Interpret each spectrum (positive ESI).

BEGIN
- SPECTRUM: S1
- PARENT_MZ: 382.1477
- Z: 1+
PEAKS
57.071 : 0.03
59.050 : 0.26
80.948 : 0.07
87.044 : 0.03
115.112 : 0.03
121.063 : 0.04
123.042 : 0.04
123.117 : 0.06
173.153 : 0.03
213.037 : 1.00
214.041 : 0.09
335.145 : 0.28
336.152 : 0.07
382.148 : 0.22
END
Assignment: Ion formula probably C16H25NNaO8+. Estimated probability 0.64. tR 226 s.
Annotated peaks: 382.148 C16H25NNaO8+ (precursor); 213.037 C7H10NaO6+; 123.117 C9H15+; 59.050 C3H7O+

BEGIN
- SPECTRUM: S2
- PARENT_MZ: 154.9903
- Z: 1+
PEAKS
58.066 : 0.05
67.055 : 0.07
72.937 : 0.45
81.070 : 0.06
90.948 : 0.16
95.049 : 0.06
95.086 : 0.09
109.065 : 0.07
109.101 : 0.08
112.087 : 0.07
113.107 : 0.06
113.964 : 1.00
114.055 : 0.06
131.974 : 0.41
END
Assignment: Likely inorganic or metal-containing ion. Estimated probability 0.80. tR 227 s.

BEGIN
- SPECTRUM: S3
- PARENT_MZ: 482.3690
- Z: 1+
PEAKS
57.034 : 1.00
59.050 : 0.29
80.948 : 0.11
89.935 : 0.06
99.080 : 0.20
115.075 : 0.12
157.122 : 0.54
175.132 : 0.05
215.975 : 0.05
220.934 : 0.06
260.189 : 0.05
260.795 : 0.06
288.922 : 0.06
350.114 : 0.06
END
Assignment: Likely formula C24H48O8 ([M+NH4]+, ion C24H52NO8+). Estimated probability 0.84. tR 227 s.
Annotated peaks: 157.122 C9H17O2+; 115.075 C6H11O2+; 99.080 C6H11O+; 59.050 C3H7O+; 57.034 C3H5O+
Ranked candidates for C24H48O8 [M+NH4]+: 0.22 C=CCOCC(C)OCC(C)OCC(C)OCC(C)OCC(C)OCC(C)OCC(C)O (in silico); 0.78 other

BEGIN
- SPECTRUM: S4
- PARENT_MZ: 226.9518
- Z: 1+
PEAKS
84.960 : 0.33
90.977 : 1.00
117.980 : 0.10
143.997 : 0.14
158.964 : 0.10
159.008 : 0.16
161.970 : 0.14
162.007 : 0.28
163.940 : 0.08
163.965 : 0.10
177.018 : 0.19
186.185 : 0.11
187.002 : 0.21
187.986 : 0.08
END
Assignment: Likely salt cluster ion: C3HO4F3Na3+. Estimated probability 0.94. tR 228 s.

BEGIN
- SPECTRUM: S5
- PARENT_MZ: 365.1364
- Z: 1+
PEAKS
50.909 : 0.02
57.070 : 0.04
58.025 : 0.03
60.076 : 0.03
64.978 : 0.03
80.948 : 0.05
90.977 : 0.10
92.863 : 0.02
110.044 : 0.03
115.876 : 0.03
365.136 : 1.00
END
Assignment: Ion formula probably C20H22NaO5+. Another ion of the same compound would help confirm this. tR 228 s.

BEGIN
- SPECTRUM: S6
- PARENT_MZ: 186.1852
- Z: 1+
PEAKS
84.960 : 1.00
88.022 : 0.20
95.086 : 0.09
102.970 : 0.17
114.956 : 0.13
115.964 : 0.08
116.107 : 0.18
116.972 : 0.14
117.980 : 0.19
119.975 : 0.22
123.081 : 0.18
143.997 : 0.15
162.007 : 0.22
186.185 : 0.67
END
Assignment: Likely formula C11H23NO ([M+H]+, ion C11H24NO+). Some main peaks are unassigned, so the spectrum may be mixed. tR 229 s.

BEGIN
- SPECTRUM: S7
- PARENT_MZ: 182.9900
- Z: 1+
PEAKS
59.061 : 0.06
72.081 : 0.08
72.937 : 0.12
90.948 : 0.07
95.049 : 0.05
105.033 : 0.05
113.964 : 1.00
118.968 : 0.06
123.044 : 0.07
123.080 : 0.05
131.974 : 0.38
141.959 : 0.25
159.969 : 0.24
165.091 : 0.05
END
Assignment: Likely inorganic or metal-containing ion. A better scan would help confirm this. Estimated probability 0.78. tR 229 s.

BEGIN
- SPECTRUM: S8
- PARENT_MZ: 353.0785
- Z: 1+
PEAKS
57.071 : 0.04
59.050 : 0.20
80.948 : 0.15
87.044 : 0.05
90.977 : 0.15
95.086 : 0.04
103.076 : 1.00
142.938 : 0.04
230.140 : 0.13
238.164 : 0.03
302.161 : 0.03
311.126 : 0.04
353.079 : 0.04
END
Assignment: Fragments with one fitting formula: 103.076 C5H11O2+, 59.050 C3H7O+. Candidate ion formulas, none certain: C17H18ClO6+ 0.19. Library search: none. tR 232 s.

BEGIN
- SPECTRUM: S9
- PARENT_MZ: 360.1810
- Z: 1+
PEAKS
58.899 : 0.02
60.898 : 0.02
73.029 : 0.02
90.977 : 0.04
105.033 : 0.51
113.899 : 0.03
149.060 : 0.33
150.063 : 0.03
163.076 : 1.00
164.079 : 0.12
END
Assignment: [M+NH4]+ of C20H22O5; best candidate, uncertain: Di(propylene glycol) dibenzoate, CC(COCC(C)OC(=O)c1ccccc1)OC(=O)c1ccccc1. Estimated probability 0.61. tR 233 s.
Annotated peaks: 163.076 C10H11O2+; 149.060 C9H9O2+; 105.033 C7H5O+
Ranked candidates for C20H22O5 [M+NH4]+: 0.61 Di(propylene glycol) dibenzoate, CC(COCC(C)OC(=O)c1ccccc1)OC(=O)c1ccccc1; 0.14 2-(2-benzoyloxypropoxy)propyl benzoate, CC(COC(=O)c1ccccc1)OCC(C)OC(=O)c1ccccc1; 0.06 2-(1-benzoyloxypropan-2-yloxy)propyl benzoate, CC(COC(=O)c1ccccc1)OC(C)COC(=O)c1ccccc1; 0.04 3-(3-benzoyloxypropoxy)propyl benzoate, O=C(OCCCOCCCOC(=O)c1ccccc1)c1ccccc1; 0.15 other

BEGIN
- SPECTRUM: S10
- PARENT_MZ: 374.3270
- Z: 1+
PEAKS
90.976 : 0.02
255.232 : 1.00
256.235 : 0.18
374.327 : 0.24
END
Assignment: Tentatively bis(2-hydroxyethyl)-methyl-(2-tetradecanoyloxyethyl)azanium, CCCCCCCCCCCCCC(=O)OCC[N+](C)(CCO)CCO or a related isomer (C21H44NO4, [M]+). Estimated probability 0.60. tR 234 s.
Annotated peaks: 374.327 C21H44NO4+ (precursor); 255.232 C16H31O2+
Ranked candidates for C21H44NO4 [M]+: 0.60 bis(2-hydroxyethyl)-methyl-(2-tetradecanoyloxyethyl)azanium, CCCCCCCCCCCCCC(=O)OCC[N+](C)(CCO)CCO; 0.40 other

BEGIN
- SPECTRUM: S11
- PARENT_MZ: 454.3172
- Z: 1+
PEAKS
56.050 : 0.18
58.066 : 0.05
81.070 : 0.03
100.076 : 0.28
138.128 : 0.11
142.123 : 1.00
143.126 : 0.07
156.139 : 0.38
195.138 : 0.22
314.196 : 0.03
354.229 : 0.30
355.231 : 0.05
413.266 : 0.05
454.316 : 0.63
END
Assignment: Likely formula C25H43NO6 ([M+H]+, ion C25H44NO6+). Estimated probability 0.77. tR 237 s.
Annotated peaks: 454.316 C25H44NO6+ (precursor); 354.229 C19H32NO5+; 195.138 C12H19O2+; 156.139 C9H18NO+; 142.123 C8H16NO+; 138.128 C9H16N+; 100.076 C5H10NO+; 58.066 C3H8N+; 56.050 C3H6N+

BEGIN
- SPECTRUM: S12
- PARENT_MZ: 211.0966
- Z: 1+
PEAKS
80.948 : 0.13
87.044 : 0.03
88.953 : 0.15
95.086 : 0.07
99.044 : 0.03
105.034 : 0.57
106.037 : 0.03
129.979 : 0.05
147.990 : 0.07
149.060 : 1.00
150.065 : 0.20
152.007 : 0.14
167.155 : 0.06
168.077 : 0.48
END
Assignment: [M+H]+ of C11H14O4; best candidate, uncertain: 2-(2-Hydroxyethoxy)ethyl benzoate, O=C(OCCOCCO)c1ccccc1. Estimated probability 0.56. tR 237 s.
Annotated peaks: 149.060 C9H9O2+; 105.034 C7H5O+; 95.086 C7H11+
Ranked candidates for C11H14O4 [M+H]+: 0.56 2-(2-Hydroxyethoxy)ethyl benzoate, O=C(OCCOCCO)c1ccccc1; 0.44 other

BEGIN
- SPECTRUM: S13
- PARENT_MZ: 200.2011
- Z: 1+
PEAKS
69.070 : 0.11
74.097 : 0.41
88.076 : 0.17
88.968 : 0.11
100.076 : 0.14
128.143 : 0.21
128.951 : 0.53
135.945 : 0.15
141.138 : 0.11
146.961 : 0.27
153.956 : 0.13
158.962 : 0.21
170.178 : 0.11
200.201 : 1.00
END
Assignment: Likely formula C12H25NO ([M+H]+, ion C12H26NO+). tR 238 s.

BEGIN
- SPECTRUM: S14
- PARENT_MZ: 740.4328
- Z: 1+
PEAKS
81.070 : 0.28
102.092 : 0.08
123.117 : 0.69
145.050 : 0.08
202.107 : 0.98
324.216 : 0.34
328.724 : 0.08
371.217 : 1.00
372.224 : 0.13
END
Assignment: Fragments with one fitting formula: 123.117 C9H15+, 102.092 C5H12NO+, 81.070 C6H9+. No confident formula. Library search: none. tR 239 s.

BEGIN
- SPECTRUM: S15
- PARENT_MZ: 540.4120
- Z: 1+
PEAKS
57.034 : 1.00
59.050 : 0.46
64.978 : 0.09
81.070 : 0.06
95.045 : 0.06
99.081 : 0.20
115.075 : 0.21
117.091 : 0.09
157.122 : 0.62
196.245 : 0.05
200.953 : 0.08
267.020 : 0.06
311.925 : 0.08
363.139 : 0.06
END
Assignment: Likely formula C27H54O9 ([M+NH4]+, ion C27H58NO9+). Estimated probability 0.88. tR 239 s.
Annotated peaks: 157.122 C9H17O2+; 117.091 C6H13O2+; 115.075 C6H11O2+; 99.081 C6H11O+; 81.070 C6H9+; 59.050 C3H7O+; 57.034 C3H5O+
Ranked candidates for C27H54O9 [M+NH4]+: 0.19 C=CCOCC(C)OCC(C)OCC(C)OCC(C)OCC(C)OCC(C)OCC(C)OCC(C)O (in silico); 0.03 C=CCOC(C)COC(C)COC(C)COC(C)COC(C)COC(C)COC(C)COC(C)CO (in silico); 0.78 other

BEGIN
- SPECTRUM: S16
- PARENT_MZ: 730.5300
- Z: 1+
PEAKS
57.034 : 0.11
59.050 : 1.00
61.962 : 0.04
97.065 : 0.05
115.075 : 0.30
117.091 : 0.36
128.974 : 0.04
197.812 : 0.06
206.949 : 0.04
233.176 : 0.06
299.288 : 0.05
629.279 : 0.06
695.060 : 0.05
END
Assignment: Ion formula probably C36H76NO13+. Estimated probability 0.67. tR 240 s.
Annotated peaks: 233.176 C12H25O4+; 117.091 C6H13O2+; 115.075 C6H11O2+; 97.065 C6H9O+; 59.050 C3H7O+; 57.034 C3H5O+
Ranked candidates for C36H72O13 [M+NH4]+: 0.12 CC(O)COC(C)COC(C)COC(C)COC(C)COC(C)COC(C)COC(C)COC(C)COC(C)COC(C)COCC1CO1 (in silico); 0.88 other

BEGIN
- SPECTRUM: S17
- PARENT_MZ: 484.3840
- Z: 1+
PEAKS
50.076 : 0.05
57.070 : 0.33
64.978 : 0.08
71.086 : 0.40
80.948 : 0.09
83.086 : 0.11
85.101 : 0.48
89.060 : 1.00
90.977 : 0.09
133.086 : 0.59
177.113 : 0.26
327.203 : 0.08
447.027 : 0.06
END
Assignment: Tentatively CCCCCCCCCCOCCOCCOCCOCCOCCOCCOCCO or a related isomer (C24H50O8, [M+NH4]+). Likely class: Organooxygen compounds. Estimated probability 0.69. tR 241 s.
Annotated peaks: 177.113 C8H17O4+; 133.086 C6H13O3+; 89.060 C4H9O2+; 85.101 C6H13+; 83.086 C6H11+; 71.086 C5H11+; 57.070 C4H9+
Ranked candidates for C24H50O8 [M+NH4]+: 0.69 CCCCCCCCCCOCCOCCOCCOCCOCCOCCOCCO; 0.31 other

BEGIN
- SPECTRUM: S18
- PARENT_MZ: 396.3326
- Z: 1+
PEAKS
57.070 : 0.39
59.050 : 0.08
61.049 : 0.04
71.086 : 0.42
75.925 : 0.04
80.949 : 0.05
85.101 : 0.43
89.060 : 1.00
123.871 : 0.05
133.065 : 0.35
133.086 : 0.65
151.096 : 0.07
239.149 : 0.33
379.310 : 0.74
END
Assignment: Tentatively 2-[2-[2-[2-(2-decoxyethoxy)ethoxy]ethoxy]ethoxy]ethanol, CCCCCCCCCCOCCOCCOCCOCCOCCO or a related isomer (C20H42O6, [M+NH4]+). Estimated probability 0.50. tR 241 s.
Annotated peaks: 239.149 C10H23O6+; 151.096 C6H15O4+; 133.086 C6H13O3+; 133.065 C9H9O+; 89.060 C4H9O2+; 85.101 C6H13+; 71.086 C5H11+; 59.050 C3H7O+; 57.070 C4H9+
Ranked candidates for C20H42O6 [M+NH4]+: 0.50 2-[2-[2-[2-(2-decoxyethoxy)ethoxy]ethoxy]ethoxy]ethanol, CCCCCCCCCCOCCOCCOCCOCCOCCO; 0.06 CCCCC(C)CCCCOCCOCCOCCOCCOCCO; 0.05 CCCCCCC(C)CCOCCOCCOCCOCCOCCO; 0.04 CC(C)CCCCCCCOCCOCCOCCOCCOCCO; 0.04 CCCCCC(C)CCCOCCOCCOCCOCCOCCO; 0.31 other

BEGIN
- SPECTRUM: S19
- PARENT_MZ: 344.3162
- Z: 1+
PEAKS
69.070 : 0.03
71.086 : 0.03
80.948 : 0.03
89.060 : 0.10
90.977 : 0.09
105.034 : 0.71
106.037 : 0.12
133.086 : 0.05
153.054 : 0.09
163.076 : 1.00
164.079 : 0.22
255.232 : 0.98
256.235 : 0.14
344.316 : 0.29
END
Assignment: Likely formula C20H42NO3 ([M]+, ion C20H42NO3+). tR 242 s.

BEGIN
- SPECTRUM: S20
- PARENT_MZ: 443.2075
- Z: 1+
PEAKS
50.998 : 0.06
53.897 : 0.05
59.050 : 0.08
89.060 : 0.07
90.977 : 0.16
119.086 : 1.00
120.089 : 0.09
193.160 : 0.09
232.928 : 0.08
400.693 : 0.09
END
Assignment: Ion formula probably C25H31O7+. Another ion of the same compound would help confirm this. Estimated probability 0.74. tR 242 s.
Annotated peaks: 119.086 C9H11+; 59.050 C3H7O+

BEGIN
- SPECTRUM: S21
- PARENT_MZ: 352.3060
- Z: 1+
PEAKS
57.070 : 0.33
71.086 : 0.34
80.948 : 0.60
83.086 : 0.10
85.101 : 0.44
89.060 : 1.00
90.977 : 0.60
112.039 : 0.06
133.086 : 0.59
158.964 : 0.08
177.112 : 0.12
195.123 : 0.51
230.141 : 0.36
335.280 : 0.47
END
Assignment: Tentatively 2-[2-[2-(2-decoxyethoxy)ethoxy]ethoxy]ethanol, CCCCCCCCCCOCCOCCOCCOCCO or a related isomer (C18H38O5, [M+NH4]+). Likely class: Organooxygen compounds. Estimated probability 0.61. tR 242 s.
Annotated peaks: 335.280 C18H39O5+; 195.123 C8H19O5+; 85.101 C6H13+; 83.086 C6H11+; 71.086 C5H11+; 57.070 C4H9+
Ranked candidates for C18H38O5 [M+NH4]+: 0.61 2-[2-[2-(2-decoxyethoxy)ethoxy]ethoxy]ethanol, CCCCCCCCCCOCCOCCOCCOCCO; 0.07 2-[2-[2-[2-(8-methylnonoxy)ethoxy]ethoxy]ethoxy]ethanol, CC(C)CCCCCCCOCCOCCOCCOCCO; 0.32 other

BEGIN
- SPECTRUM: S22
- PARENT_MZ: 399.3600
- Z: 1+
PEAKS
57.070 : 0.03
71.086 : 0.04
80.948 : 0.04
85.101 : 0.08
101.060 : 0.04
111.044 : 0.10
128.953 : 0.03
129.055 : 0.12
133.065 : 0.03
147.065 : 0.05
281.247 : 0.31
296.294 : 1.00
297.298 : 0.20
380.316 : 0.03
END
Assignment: Likely pendecamaine, CCCCCCCCCCCCCCCC(=O)NCCC[N+](C)(C)CC(=O)[O-] or a close isomer (C23H46N2O3, [M+H]+). Likely class: Carboxylic acids and derivatives. Estimated probability 0.81. tR 243 s.
Annotated peaks: 296.294 C19H38NO+; 281.247 C18H33O2+; 129.055 C6H9O3+; 111.044 C6H7O2+; 85.101 C6H13+
Ranked candidates for C23H46N2O3 [M+H]+: 0.81 pendecamaine, CCCCCCCCCCCCCCCC(=O)NCCC[N+](C)(C)CC(=O)[O-]; 0.19 other

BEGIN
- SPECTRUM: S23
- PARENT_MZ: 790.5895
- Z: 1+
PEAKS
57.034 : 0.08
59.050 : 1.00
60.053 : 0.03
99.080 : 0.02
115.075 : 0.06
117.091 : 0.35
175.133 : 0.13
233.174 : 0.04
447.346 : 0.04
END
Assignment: Likely CC(O)COC(C)COC(C)COC(C)COC(C)COC(C)COC(C)COC(C)COC(C)COC(C)COC(C)COC(C)COC(C)CO (C39H80O14, [M+NH4]+). Estimated probability 0.77. tR 243 s.
Annotated peaks: 175.133 C9H19O3+; 117.091 C6H13O2+; 115.075 C6H11O2+; 59.050 C3H7O+; 57.034 C3H5O+
Ranked candidates for C39H80O14 [M+NH4]+: 0.77 CC(O)COC(C)COC(C)COC(C)COC(C)COC(C)COC(C)COC(C)COC(C)COC(C)COC(C)COC(C)COC(C)CO; 0.23 other

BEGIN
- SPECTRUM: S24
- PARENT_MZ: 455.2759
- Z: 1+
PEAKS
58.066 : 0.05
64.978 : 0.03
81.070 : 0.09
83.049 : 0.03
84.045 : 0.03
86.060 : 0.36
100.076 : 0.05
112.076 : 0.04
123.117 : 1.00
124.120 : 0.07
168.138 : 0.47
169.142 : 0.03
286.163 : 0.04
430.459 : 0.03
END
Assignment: Fragments with one fitting formula: 168.138 C10H18NO+, 123.117 C9H15+, 86.060 C4H8NO+, 81.070 C6H9+, 58.066 C3H8N+. Candidate ion formulas, none certain: C23H39N2O7+ 0.46. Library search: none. tR 244 s.

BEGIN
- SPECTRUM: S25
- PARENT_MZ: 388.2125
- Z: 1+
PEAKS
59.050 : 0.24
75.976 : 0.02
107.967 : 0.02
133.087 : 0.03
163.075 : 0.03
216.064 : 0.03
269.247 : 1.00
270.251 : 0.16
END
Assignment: The ion is C22H30NO5+. A better scan would help confirm this. Some main peaks are unassigned, so the spectrum may be mixed. tR 246 s.

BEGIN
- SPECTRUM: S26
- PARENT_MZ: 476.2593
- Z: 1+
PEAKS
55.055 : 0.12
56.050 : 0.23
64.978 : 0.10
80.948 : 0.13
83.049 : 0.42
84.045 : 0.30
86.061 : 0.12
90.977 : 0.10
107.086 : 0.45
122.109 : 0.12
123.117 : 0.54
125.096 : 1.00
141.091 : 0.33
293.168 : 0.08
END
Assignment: Ion formula probably C21H38N3O9+. Another ion of the same compound would help confirm this. Estimated probability 0.61. tR 246 s.
Annotated peaks: 141.091 C8H13O2+; 125.096 C8H13O+; 123.117 C9H15+; 107.086 C8H11+; 86.061 C4H8NO+; 84.045 C4H6NO+; 83.049 C5H7O+; 56.050 C3H6N+; 55.055 C4H7+

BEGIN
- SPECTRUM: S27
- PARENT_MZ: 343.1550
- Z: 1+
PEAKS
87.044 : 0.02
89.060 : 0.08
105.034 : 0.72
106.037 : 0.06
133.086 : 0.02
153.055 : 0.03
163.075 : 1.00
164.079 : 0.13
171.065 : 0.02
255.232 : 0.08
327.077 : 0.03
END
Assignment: [M+H]+ of C20H22O5; best candidate, uncertain: Di(propylene glycol) dibenzoate, CC(COCC(C)OC(=O)c1ccccc1)OC(=O)c1ccccc1. Estimated probability 0.60. tR 246 s.
Annotated peaks: 163.075 C10H11O2+; 105.034 C7H5O+
Ranked candidates for C20H22O5 [M+H]+: 0.60 Di(propylene glycol) dibenzoate, CC(COCC(C)OC(=O)c1ccccc1)OC(=O)c1ccccc1; 0.11 2-(2-benzoyloxypropoxy)propyl benzoate, CC(COC(=O)c1ccccc1)OCC(C)OC(=O)c1ccccc1; 0.10 3-(3-benzoyloxypropoxy)propyl benzoate, O=C(OCCCOCCCOC(=O)c1ccccc1)c1ccccc1; 0.09 2-(1-benzoyloxypropan-2-yloxy)propyl benzoate, CC(COC(=O)c1ccccc1)OC(C)COC(=O)c1ccccc1; 0.10 other

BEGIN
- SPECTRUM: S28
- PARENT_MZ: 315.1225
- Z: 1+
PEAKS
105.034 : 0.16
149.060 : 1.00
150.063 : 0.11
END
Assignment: Likely Diethylene glycol dibenzoate, O=C(OCCOCCOC(=O)c1ccccc1)c1ccccc1 (C18H18O5, [M+H]+). Estimated probability 0.84. tR 246 s.
Annotated peaks: 149.060 C9H9O2+ (piece *CCOC(=O)c1ccccc1); 105.034 C7H5O+ benzoyl
Ranked candidates for C18H18O5 [M+H]+: 0.84 Diethylene glycol dibenzoate, O=C(OCCOCCOC(=O)c1ccccc1)c1ccccc1; 0.16 other

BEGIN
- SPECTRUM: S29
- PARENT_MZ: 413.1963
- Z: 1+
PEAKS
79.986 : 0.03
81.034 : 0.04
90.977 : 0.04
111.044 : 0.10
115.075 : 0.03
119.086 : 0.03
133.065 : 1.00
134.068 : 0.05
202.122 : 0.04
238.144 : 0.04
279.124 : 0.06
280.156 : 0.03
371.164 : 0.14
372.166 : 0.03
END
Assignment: Ion formula probably C24H29O6+. Estimated probability 0.80. tR 248 s.
Annotated peaks: 279.124 C15H19O5+; 133.065 C9H9O+; 111.044 C6H7O2+

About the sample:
Instrument: Q Exactive
Method: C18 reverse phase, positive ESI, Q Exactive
Run type: blank
Keywords: SEED, untargeted metabolomics, fecal
